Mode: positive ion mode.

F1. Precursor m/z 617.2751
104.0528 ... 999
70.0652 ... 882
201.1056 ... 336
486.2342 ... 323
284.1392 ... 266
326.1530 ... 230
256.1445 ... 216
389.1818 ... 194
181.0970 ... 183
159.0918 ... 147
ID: Likely formula C29H40N6O7S ([M+H]+, ion C29H41N6O7S+). Estimated probability 0.77. Eluted at 3.4 min.

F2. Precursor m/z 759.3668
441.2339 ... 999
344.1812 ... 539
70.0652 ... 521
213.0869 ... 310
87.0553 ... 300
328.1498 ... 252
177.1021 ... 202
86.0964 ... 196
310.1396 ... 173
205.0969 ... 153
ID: Tentative composition C35H51N8O11+. Another ion of the same compound would help confirm this. Estimated probability 0.79. Eluted at 3.5 min.

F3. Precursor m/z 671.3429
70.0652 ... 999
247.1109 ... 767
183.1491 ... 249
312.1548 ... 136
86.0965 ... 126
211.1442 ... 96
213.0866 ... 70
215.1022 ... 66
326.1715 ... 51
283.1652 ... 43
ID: By mass alone: 86.0965 C5H12N+, 70.0652 C4H8N+. Possible markers: 70.0652 (proline immonium). Eluted at 3.5 min.

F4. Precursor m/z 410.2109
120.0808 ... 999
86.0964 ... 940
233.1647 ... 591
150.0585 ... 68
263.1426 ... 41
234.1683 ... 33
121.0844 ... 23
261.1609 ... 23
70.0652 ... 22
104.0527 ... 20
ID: Likely formula C20H31N3O4S ([M+H]+, ion C20H32N3O4S+). Likely class: Polypeptides. Estimated probability 1.00. Eluted at 3.5 min.
Candidates for C20H31N3O4S [M+H]+, with the chance of each: Leu-Phe-Met, CSCCC(NC(=O)C(Cc1ccccc1)NC(=O)C(N)CC(C)C)C(=O)O, p=6%; Ile-Phe-Met, CCC(C)C(N)C(=O)NC(Cc1ccccc1)C(=O)NC(CCSC)C(=O)O, p=6%; not listed, p=88%

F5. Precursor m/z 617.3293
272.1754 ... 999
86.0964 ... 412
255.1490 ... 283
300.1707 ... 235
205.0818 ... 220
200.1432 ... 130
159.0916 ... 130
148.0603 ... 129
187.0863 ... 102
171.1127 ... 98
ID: Fragments: 272.1754 C16H22N3O+, 255.1490 C16H19N2O+, 86.0964 C5H12N+. Tentative composition C30H45N6O8+. Estimated probability 0.57. Eluted at 3.6 min.

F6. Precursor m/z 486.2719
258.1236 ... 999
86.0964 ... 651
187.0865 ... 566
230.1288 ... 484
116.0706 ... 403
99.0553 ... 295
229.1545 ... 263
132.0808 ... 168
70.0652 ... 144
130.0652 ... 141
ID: By mass alone: 132.0808 C9H10N+, 130.0652 C9H8N+, 116.0706 C5H10NO2+, 99.0553 C4H7N2O+, 86.0964 C5H12N+, 70.0652 C4H8N+. Possible markers: 86.0964 (leucine or isoleucine immonium). Eluted at 3.7 min.

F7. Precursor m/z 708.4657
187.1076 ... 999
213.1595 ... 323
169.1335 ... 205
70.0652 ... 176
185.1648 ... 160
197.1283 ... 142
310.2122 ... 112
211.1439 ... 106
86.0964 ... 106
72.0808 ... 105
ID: By mass alone: 169.1335 C9H17N2O+, 86.0964 C5H12N+, 72.0808 C4H10N+, 70.0652 C4H8N+. Possible markers: 70.0652 (proline immonium). Eluted at 3.7 min.

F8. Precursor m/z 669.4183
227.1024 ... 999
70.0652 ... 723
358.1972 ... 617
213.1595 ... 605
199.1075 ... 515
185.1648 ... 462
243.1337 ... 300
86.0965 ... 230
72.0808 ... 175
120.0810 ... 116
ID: Tentative composition C32H57N6O9+. Estimated probability 0.55. Eluted at 3.7 min.

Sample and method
Study organism: Mammalia
Instrument: Q Exactive
Preparation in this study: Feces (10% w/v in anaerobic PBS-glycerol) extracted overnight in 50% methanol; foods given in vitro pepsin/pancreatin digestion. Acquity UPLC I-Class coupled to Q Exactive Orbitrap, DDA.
Method: LC-MS/MS, Q Exactive, DDA
Material: in vitro digested food
Extract: 50% methanol
Study: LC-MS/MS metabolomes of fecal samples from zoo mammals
